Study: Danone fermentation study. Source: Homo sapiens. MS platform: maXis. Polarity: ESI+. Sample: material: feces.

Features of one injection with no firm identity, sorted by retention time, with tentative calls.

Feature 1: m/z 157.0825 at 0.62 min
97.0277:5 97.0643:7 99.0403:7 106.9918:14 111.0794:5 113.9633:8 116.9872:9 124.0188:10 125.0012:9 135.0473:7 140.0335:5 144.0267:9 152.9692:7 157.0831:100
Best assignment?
Ion formula probably C6H14NaO3+. This spectrum alone may not be enough to confirm it.

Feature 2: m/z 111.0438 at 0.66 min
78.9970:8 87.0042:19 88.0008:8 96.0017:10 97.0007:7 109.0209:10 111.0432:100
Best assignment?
Ion formula probably C6H7O2+.

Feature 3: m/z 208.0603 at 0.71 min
85.0287:11[C4H5O2+] 105.0418:21 106.0325:7 107.0835:6 116.0498:11[C8H6N+] 126.9926:7 132.9576:6 137.0192:9 146.0608:8[C9H8NO+] 148.0367:6 154.9894:8 162.0540:100[C9H8NO2+] 162.1166:10 163.0584:22 166.9756:8 181.0468:7 191.0461:9 205.0173:7 208.0585:23[precursor]
What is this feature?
Ion C10H10NO4+, likely [M+H]+ of C10H9NO4; structure open.

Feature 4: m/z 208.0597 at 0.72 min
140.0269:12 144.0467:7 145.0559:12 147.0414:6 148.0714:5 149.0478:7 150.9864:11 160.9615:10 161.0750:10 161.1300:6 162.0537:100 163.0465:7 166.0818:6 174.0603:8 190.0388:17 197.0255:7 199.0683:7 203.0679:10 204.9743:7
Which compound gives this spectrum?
The ion is C10H10NO4+. This scan alone may not settle the call.

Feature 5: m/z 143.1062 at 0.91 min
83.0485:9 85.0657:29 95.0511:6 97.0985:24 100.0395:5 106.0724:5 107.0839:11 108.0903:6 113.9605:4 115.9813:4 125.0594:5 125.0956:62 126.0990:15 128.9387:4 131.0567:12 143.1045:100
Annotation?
Precursor loses H2O to 125.0956, 2 H2O to 107.0839. Formula: undetermined. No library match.

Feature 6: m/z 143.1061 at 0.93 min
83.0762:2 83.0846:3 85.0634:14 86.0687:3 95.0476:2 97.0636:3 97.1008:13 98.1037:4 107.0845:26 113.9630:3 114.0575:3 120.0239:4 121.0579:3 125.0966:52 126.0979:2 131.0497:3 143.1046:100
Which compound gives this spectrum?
Precursor loses H2O to 125.0966, 2 H2O to 107.0845, CH2O2 to 97.1008. Ranked ion formulas (unconfirmed): C8H15O2+, score 0.92. If right, neutral C8H14O2, [M+H]+. Assuming C8H15O2+: assigned ions: 125.0966 C8H13O+, 107.0845 C8H11+, 97.1008 C7H13+, 83.0846 C6H11+. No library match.

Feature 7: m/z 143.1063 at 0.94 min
79.0508:4 81.0702:4[C6H9+] 83.0868:6 85.0647:27[C5H9O+] 97.1003:16[C7H13+] 98.1055:3 98.8587:3 107.0866:19 107.1274:3 125.0949:65[C8H13O+] 126.0990:5 143.1074:100[precursor]
Which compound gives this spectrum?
Ion C8H15O2+, likely [M+H]+ of C8H14O2; structure open. This scan alone may not settle the call.

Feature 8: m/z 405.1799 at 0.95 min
84.0427:10 104.1085:12 123.0473:9 126.0906:9[C7H12NO+] 149.0602:26[C9H9O2+] 181.0549:12 199.0622:40[C12H9NO2+•] 204.0639:7 217.0744:33 226.0217:8 233.0155:8 235.0904:33 240.0672:9 245.0677:89[C13H11NO4+•] 246.0636:12[C12H10N2O4+•] 247.0678:8 263.0799:100[C16H11N2O2+] 263.1118:9 264.0830:9 283.0324:8 293.0756:8 312.8968:9 359.1747:31[C23H23N2O2+] 385.6888:9 403.1533:9 403.1765:11 403.2796:10 405.1766:11[precursor]
What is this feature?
Ion formula probably C24H25N2O4+. This scan alone may not settle the call.

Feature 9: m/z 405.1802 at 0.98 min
85.0629:7 149.0576:9 155.0811:8[C7H11N2O2+] 163.0748:10[C10H11O2+] 168.0520:10[C7H8N2O3+•] 177.0570:8 181.0517:11[C12H7NO+•] 185.0809:19[C9H13O4+] 199.0646:48 200.0793:8 217.0372:9 217.0744:65 219.0662:8[C12H11O4+] 235.0853:24[C15H11N2O+] 236.0898:9 243.0881:10 244.9994:7 245.0687:65[C13H11NO4+•] 246.0606:9 247.0518:9 263.0809:100[C16H11N2O2+] 264.0863:11 326.1065:7 327.0939:8 359.1762:31[C23H23N2O2+] 363.1674:8 367.1151:8 380.0615:9
What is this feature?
Ion formula probably C24H25N2O4+. This scan alone may not settle the call.

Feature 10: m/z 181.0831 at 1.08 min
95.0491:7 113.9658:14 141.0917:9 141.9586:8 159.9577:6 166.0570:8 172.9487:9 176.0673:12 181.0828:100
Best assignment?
The ion is C8H14NaO3+. Another ion of the same compound would help confirm this.

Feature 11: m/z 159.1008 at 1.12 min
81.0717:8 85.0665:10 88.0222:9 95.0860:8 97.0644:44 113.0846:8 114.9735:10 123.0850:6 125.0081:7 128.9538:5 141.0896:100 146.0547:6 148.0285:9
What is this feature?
The ion is C8H15O3+. This scan alone may not settle the call.

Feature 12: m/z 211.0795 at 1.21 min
84.9545:8 87.0445:6[C4H7O2+] 94.0708:11 105.0319:23 123.0434:6[C7H7O2+] 126.0609:6 133.0830:9 141.9923:6 149.0103:4 149.0598:100[C9H9O2+] 149.0964:5[C10H13O+] 154.9383:8 160.9839:5 183.0821:6 195.0340:9 196.0533:6 201.0828:9
Best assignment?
Ion C11H15O2S+, likely [M]+ of C11H15O2S; structure open. This scan alone may not settle the call.
Candidates for C11H15O2S [M]+, with the chance of each: C[S+](C)CCOC(=O)c1ccccc1 (in silico): 18%; other: 82%

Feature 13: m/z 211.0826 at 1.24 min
84.0910:8 105.0328:39 126.0682:4 149.0584:100[C7H7N3O+•] 150.0611:15 151.0742:5 154.0598:5 159.0818:6 162.0029:5 168.1097:7 178.9989:5 182.0302:4 196.0576:8 206.9794:10 211.0835:71[precursor]
Identity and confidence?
Ion formula probably C8H11N4O3+. This spectrum alone may not be enough to confirm it.
Candidates for C8H10N4O3 [M+H]+, with the chance of each: 1,3,7-trimethyluric acid, Cn1c(=O)c2c(nc(O)n2C)n(C)c1=O: 30%; 1,7,9-trimethyl-3H-purine-2,6,8-trione, Cn1c(=O)[nH]c2c(c1=O)n(C)c(=O)n2C: 9%; 1,3,9-trimethyluric acid, Cn1c(=O)c2[nH]c(=O)n(C)c2n(C)c1=O: 7%; other: 54%

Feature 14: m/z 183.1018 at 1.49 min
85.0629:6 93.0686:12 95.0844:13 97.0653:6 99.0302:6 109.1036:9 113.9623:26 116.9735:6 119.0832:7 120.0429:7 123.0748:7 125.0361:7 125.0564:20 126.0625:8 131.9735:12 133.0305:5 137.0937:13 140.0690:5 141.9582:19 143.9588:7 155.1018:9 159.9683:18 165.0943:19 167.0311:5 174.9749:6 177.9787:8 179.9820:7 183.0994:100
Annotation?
Low-mass fragments fit 97.0653 C6H9O+. Formula: undetermined. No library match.

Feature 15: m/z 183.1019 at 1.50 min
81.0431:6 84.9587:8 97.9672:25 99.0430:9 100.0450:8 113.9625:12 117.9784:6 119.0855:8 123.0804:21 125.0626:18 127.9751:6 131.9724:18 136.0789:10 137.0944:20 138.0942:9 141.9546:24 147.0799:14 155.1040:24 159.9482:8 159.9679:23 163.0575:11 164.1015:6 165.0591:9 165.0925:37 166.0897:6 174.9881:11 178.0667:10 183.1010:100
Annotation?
Ion formula probably C10H15O3+.

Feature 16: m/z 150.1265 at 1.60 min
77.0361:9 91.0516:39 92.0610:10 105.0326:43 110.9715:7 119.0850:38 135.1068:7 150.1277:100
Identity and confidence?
Precursor loses CH5N to 119.0850. Low-mass fragments fit 119.0850 C9H11+. Formula: undetermined. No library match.

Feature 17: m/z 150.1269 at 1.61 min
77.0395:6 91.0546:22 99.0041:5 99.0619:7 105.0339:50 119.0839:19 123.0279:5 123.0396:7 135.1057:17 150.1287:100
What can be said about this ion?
The ion is C10H16N+. This scan alone may not settle the call.

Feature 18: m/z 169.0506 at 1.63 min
81.0353:6 109.0281:14[C6H5O2+] 109.0636:5 110.9996:6 111.0468:7 125.0583:5 126.0301:23[C6H6O3+•] 141.0535:65[C7H9O3+] 142.0539:5 149.9614:5 151.0786:9 157.0567:4 158.0516:6 169.0496:100[precursor]
Identity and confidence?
Ion C8H9O4+, likely [M+H]+ of C8H8O4; structure open. This scan alone may not settle the call.
Candidates for C8H8O4 [M+H]+, with the chance of each: 2,6-Dimethoxyquinone, COC1=CC(=O)C=C(OC)C1=O: 27%; (2-hydroxy-4-methoxyphenyl) formate, COc1ccc(OC=O)c(O)c1: 4%; (4-hydroxy-3-methoxyphenyl) formate, COc1cc(OC=O)ccc1O: 4%; (3-hydroxy-4-methoxyphenyl) formate, COc1ccc(OC=O)cc1O: 3%; 3-methoxy-6-methylcyclohex-5-ene-1,2,4-trione, COC1C(=O)C=C(C)C(=O)C1=O: 3%; other: 59%

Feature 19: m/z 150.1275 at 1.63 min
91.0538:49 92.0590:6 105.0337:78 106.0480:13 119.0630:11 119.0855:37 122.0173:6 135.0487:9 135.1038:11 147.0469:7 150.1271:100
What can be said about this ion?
The ion is C10H16N+.
